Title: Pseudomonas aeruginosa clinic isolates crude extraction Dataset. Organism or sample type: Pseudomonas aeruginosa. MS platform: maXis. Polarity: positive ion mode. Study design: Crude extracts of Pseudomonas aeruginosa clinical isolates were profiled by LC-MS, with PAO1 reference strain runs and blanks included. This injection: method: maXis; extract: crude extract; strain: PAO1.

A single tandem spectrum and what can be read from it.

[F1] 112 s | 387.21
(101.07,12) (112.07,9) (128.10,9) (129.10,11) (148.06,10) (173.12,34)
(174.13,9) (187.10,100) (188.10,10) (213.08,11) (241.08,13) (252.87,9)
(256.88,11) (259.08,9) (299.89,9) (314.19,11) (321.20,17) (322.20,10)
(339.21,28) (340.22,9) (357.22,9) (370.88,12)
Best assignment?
Tentative composition C19H27N6O3+.
